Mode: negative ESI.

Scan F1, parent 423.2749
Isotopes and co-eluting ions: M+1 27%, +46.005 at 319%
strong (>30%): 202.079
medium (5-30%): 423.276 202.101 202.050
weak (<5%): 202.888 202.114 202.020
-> Likely formula C24H40O6 ([M-H]-, ion C24H39O6-). Another ion of the same compound would help confirm this. Elutes at 15.0 min. Collision energy 25.

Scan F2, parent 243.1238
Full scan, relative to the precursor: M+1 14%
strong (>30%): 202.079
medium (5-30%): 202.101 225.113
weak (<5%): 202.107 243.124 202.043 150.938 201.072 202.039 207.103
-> Ion formula probably C12H19O5-. Some main peaks are unassigned, so the spectrum may be mixed. Elutes at 15.0 min. Collision energy 25.

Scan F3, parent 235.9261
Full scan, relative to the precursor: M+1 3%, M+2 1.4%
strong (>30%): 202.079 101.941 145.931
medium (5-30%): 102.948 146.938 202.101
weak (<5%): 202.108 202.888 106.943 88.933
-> Reads as inorganic or metal-containing ion. Elutes at 15.0 min. Collision energy 25.

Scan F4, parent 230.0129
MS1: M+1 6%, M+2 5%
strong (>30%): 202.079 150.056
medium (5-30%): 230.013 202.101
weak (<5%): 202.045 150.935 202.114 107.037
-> The ion is C8H8NO5S-. Some main peaks are unassigned, so the spectrum may be mixed. Elutes at 15.0 min. Collision energy 25.

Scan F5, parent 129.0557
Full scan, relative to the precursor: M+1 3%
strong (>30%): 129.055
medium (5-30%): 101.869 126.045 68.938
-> The ion is C6H9O3-. Elutes at 15.0 min. Collision energy 25.

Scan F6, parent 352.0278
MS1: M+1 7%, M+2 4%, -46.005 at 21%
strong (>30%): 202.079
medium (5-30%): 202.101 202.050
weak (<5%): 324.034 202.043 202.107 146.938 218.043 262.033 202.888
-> Ranked ion formulas (unconfirmed): C18H10NO5S-, score 0.31. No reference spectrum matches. Elutes at 15.1 min. Collision energy 25.

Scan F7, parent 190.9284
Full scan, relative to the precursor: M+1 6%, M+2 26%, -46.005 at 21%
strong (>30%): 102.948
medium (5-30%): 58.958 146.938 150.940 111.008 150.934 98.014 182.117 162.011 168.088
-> Reads as inorganic or metal-containing ion. Elutes at 15.1 min. Collision energy 25.

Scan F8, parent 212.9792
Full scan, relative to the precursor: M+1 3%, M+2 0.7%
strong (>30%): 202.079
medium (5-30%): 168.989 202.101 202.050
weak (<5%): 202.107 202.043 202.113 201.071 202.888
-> The ion is C4F7O2-. Some main peaks are unassigned, so the spectrum may be mixed. Elutes at 15.2 min. Collision energy 25.

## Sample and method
Source: Homo sapiens
Acquired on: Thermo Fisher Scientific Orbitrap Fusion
Material: infant stool
Extract: methanol
Clinical group: maternal vitamin D deficient (25-D <20 ng/mL)
Run details: chromatography: Reversed phase; Phenomenex Luna C18 (100 mm x 1 mm, 3-micron, 100 angstrom Pore); vitamin d status: Low
Project: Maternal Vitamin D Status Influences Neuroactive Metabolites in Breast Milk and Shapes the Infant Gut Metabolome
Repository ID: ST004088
